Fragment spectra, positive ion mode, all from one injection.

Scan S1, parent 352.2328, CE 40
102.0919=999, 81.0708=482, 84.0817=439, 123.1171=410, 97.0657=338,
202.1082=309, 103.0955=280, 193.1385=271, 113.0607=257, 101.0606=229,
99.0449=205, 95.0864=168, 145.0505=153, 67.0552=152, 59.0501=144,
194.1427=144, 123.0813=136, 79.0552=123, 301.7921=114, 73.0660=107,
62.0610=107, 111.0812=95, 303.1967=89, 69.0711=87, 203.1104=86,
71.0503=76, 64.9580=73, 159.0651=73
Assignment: The ion is C16H34NO7+. A better scan would help confirm this. The spectrum may be mixed. Retention 0.5 min.
Assigned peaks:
  m/z 145.0505 C6H9O4+
  m/z 123.1171 C9H15+
  m/z 123.0813 C8H11O+
  m/z 113.0607 C6H9O2+
  m/z 111.0812 C7H11O+
  m/z 101.0606 C5H9O2+
  m/z 99.0449 C5H7O2+
  m/z 97.0657 C6H9O+
  m/z 95.0864 C7H11+
  m/z 81.0708 C6H9+
  m/z 79.0552 C6H7+
  m/z 73.0660 C4H9O+
  m/z 71.0503 C4H7O+
  m/z 69.0711 C5H9+
  m/z 67.0552 C5H7+
  m/z 59.0501 C3H7O+

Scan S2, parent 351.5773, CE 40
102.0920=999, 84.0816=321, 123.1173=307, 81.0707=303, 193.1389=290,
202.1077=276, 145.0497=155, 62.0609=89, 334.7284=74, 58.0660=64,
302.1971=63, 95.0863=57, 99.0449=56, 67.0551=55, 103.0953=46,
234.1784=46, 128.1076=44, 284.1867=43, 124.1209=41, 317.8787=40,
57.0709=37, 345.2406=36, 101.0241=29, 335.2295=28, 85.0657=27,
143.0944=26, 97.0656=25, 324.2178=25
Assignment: By mass alone: 123.1173 C9H15+, 102.0920 C5H12NO+, 99.0449 C5H7O2+, 95.0863 C7H11+, 84.0816 C5H10N+, 81.0707 C6H9+, 67.0551 C5H7+, 62.0609 C2H8NO+. Often a marker: 84.0816 (lysine or pipecolate immonium); isomers are possible. The spectrum may be mixed. Retention 0.5 min.

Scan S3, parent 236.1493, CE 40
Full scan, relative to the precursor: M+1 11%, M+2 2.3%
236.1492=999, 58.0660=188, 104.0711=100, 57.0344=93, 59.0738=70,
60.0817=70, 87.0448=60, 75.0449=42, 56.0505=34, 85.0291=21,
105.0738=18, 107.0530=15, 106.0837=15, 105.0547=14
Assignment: By mass alone: 104.0711 C4H10NO2+, 87.0448 C4H7O2+, 75.0449 C3H7O2+. Retention 0.4 min.

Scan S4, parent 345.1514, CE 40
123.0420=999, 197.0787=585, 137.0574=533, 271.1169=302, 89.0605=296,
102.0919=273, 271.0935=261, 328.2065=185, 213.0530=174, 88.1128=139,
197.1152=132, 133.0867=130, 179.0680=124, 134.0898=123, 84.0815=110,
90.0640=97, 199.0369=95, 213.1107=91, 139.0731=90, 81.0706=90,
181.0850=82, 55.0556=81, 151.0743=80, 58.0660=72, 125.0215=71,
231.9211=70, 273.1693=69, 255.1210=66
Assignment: By mass alone: 133.0867 C6H13O3+, 102.0919 C5H12NO+, 89.0605 C4H9O2+, 88.1128 C5H14N+, 84.0815 C5H10N+, 81.0706 C6H9+, 58.0660 C3H8N+. Often a marker: 89.0605 (polyethylene glycol unit); isomers are possible. The spectrum may be mixed. Retention 0.5 min.

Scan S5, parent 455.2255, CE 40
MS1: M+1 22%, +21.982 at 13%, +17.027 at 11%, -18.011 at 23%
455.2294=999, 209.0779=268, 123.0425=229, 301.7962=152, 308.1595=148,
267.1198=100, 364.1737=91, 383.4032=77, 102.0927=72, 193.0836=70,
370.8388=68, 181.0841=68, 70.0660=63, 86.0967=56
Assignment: By mass alone: 86.0967 C5H12N+, 70.0660 C4H8N+. Often a marker: 86.0967 (leucine or isoleucine immonium), 70.0660 (proline immonium); isomers are possible. Retention 0.5 min.

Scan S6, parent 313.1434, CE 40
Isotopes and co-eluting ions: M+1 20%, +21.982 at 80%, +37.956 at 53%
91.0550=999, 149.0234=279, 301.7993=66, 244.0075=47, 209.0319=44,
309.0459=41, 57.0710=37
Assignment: [M+H]+ of C19H20O4; probably Benzyl butyl phthalate, CCCCOC(=O)c1ccccc1C(=O)OCc1ccccc1 or a near isomer. A better scan would help confirm this. Retention 0.0 min.
Ranked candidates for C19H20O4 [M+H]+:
  Benzyl butyl phthalate, CCCCOC(=O)c1ccccc1C(=O)OCc1ccccc1 (84%)
  something else (16%)
Assigned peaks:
  m/z 149.0234 C8H5O3+
  m/z 91.0550 C7H7+

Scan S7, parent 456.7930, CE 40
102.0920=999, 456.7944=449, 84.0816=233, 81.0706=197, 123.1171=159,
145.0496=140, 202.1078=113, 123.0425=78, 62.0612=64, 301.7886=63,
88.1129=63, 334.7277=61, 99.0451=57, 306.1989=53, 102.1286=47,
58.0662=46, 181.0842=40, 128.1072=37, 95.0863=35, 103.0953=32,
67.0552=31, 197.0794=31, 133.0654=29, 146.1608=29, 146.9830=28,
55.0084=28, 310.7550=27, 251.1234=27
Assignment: By mass alone: 123.1171 C9H15+, 102.0920 C5H12NO+, 99.0451 C5H7O2+, 88.1129 C5H14N+, 84.0816 C5H10N+, 81.0706 C6H9+. Often a marker: 84.0816 (lysine or pipecolate immonium); isomers are possible. The spectrum may be mixed. Retention 0.5 min.

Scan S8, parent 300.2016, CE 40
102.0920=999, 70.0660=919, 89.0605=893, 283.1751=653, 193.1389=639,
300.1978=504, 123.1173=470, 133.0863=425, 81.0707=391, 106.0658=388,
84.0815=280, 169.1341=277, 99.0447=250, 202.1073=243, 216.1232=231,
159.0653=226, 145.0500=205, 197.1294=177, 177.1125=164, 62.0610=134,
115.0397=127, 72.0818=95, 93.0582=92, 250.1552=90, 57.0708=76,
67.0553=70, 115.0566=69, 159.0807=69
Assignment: By mass alone: 123.1173 C9H15+, 102.0920 C5H12NO+, 99.0447 C5H7O2+, 89.0605 C4H9O2+, 84.0815 C5H10N+, 81.0707 C6H9+, 70.0660 C4H8N+. Often a marker: 89.0605 (polyethylene glycol unit), 84.0815 (lysine or pipecolate immonium), 70.0660 (proline immonium); isomers are possible. The spectrum may be mixed. Retention 0.4 min.

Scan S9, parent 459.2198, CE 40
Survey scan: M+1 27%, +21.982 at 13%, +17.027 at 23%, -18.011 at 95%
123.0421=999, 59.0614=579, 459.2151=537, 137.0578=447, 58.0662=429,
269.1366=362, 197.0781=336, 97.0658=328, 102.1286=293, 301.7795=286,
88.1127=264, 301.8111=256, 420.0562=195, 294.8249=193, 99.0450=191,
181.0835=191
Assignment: By mass alone: 102.1286 C6H16N+, 99.0450 C5H7O2+, 97.0658 C6H9O+, 88.1127 C5H14N+. Retention 0.6 min.

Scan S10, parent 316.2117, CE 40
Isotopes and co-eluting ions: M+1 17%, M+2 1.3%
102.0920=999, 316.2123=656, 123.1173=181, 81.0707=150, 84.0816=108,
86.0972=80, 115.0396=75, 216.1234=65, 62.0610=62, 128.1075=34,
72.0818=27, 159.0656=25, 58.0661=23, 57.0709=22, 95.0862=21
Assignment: Likely formula C16H29NO5 ([M+H]+, ion C16H30NO5+). Retention 0.5 min.
Ranked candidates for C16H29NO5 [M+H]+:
  COC(=O)CCC(=O)OCCN1C(C)(C)CC(O)CC1(C)C (11%)
  CC1(C)CC(OC(=O)CCCC(=O)O)CC(C)(C)N1CCO (in silico) (3%)
  COC(=O)CCC(=O)OC1CC(C)(C)N(CCO)C(C)(C)C1 (in silico) (3%)
  something else (83%)
Assigned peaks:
  m/z 316.2123 C16H30NO5+ precursor
  m/z 123.1173 C9H15+
  m/z 115.0396 C5H7O3+
  m/z 102.0920 C5H12NO+
  m/z 86.0972 C5H12N+
  m/z 84.0816 C5H10N+
  m/z 81.0707 C6H9+
  m/z 62.0610 C2H8NO+

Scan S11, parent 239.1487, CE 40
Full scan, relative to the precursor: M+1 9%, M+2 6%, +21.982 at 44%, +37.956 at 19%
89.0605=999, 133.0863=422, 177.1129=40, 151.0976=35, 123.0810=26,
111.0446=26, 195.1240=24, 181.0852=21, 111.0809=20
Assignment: Likely pentaethylene glycol, OCCOCCOCCOCCOCCO (C10H22O6, [M+H]+). Retention 0.5 min.
Ranked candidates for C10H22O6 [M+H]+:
  pentaethylene glycol, OCCOCCOCCOCCOCCO (89%)
  something else (11%)
Assigned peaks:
  m/z 177.1129 C8H17O4+ (C2H6O2 lost)
  m/z 133.0863 C6H13O3+
  m/z 89.0605 C4H9O2+

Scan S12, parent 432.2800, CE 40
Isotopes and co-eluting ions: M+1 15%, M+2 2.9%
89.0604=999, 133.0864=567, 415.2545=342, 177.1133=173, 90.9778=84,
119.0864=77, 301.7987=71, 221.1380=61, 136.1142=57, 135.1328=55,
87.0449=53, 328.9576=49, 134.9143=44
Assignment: Likely Nonaethylene glycol, OCCOCCOCCOCCOCCOCCOCCOCCOCCO (C18H38O10, [M+NH4]+). Retention 0.4 min.
Ranked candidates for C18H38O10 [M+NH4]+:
  Nonaethylene glycol, OCCOCCOCCOCCOCCOCCOCCOCCOCCO (86%)
  something else (14%)
Assigned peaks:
  m/z 177.1133 C8H17O4+
  m/z 133.0864 C6H13O3+
  m/z 119.0864 C9H11+
  m/z 89.0604 C4H9O2+
  m/z 87.0449 C4H7O2+

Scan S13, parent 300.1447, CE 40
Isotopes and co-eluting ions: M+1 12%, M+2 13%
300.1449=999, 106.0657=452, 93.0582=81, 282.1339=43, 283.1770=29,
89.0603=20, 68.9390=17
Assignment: Formula candidates: C14H22NO6+, score 0.90. Top candidate: [M+H]+ of C14H21NO6. Assuming C14H22NO6+: fragment formulas: 106.0657 C7H8N+, 89.0603 C4H9O2+. Retention 0.1 min.

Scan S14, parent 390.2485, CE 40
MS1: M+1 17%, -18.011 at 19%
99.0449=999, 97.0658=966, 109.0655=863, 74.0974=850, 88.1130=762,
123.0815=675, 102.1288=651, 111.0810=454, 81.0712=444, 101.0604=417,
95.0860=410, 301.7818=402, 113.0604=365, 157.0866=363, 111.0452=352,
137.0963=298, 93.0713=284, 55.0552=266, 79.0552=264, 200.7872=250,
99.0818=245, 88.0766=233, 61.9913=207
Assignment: Formula candidates: C19H36NO7+, score 0.84. Assuming C19H36NO7+: peaks explained: 157.0866 C8H13O3+, 137.0963 C9H13O+, 123.0815 C8H11O+, 113.0604 C6H9O2+, 111.0810 C7H11O+, 111.0452 C6H7O2+, 109.0655 C7H9O+, 102.1288 C6H16N+, 101.0604 C5H9O2+, 99.0818 C6H11O+, 99.0449 C5H7O2+, 97.0658 C6H9O+, 95.0860 C7H11+, 93.0713 C7H9+, 88.1130 C5H14N+, 88.0766 C4H10NO+, 81.0712 C6H9+, 79.0552 C6H7+, 74.0974 C4H12N+, 55.0552 C4H7+. Retention 0.5 min.

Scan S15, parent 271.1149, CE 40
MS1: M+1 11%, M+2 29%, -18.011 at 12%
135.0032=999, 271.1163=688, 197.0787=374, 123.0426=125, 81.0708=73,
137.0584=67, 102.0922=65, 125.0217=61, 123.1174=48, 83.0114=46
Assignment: Tentative composition C11H20NaO6+. This spectrum alone may not be enough to confirm it. Retention 0.5 min.

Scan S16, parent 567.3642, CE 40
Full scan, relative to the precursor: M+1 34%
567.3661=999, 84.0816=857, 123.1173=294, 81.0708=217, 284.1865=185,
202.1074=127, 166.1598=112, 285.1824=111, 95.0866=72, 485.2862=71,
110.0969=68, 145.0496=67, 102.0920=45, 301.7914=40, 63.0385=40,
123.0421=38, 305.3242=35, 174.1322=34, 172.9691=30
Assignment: By mass alone: 166.1598 C11H20N+, 123.1173 C9H15+, 110.0969 C7H12N+, 102.0920 C5H12NO+, 95.0866 C7H11+, 84.0816 C5H10N+, 81.0708 C6H9+. Often a marker: 84.0816 (lysine or pipecolate immonium); isomers are possible. Retention 0.5 min.

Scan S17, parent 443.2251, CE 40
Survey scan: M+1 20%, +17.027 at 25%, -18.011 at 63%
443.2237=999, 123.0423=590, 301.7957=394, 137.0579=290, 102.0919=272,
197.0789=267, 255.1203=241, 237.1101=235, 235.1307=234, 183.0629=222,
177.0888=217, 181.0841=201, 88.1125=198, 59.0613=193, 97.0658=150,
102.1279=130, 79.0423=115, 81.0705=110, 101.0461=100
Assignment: By mass alone: 102.1279 C6H16N+, 102.0919 C5H12NO+, 97.0658 C6H9O+, 88.1125 C5H14N+, 81.0705 C6H9+. Retention 0.6 min.

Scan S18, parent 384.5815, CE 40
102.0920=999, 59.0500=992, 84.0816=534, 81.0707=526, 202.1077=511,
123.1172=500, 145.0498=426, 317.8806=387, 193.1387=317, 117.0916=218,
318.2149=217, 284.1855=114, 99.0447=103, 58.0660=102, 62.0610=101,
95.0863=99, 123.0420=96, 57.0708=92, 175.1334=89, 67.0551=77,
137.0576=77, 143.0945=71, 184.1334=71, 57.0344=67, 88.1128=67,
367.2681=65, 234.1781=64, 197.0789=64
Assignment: By mass alone: 123.1172 C9H15+, 117.0916 C6H13O2+, 102.0920 C5H12NO+, 99.0447 C5H7O2+, 95.0863 C7H11+, 88.1128 C5H14N+, 84.0816 C5H10N+, 81.0707 C6H9+, 67.0551 C5H7+, 57.0708 C4H9+. Often a marker: 84.0816 (lysine or pipecolate immonium); isomers are possible. The spectrum may be mixed. Retention 0.5 min.

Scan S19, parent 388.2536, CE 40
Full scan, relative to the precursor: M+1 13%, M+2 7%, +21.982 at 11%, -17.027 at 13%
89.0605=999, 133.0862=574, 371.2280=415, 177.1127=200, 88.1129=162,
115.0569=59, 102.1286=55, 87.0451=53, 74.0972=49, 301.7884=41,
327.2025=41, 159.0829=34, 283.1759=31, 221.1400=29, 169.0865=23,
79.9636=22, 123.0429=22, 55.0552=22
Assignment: Likely Octaethylene glycol, OCCOCCOCCOCCOCCOCCOCCOCCO (C16H34O9, [M+NH4]+). Retention 0.5 min.
Ranked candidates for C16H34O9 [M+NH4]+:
  Octaethylene glycol, OCCOCCOCCOCCOCCOCCOCCOCCO (90%)
  something else (10%)
Assigned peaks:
  m/z 327.2025 C14H31O8+ (C2H7NO lost)
  m/z 177.1127 C8H17O4+
  m/z 133.0862 C6H13O3+
  m/z 89.0605 C4H9O2+
  m/z 87.0451 C4H7O2+

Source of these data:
Sample origin: Homo sapiens; Rickettsia parkeri
Instrument: Thermo Q Exactive HF hybrid Orbitrap
Sample: time: 4 days; strain: A549; material: A549 cells; treatment: Rickettsia parkeri infection
Dataset: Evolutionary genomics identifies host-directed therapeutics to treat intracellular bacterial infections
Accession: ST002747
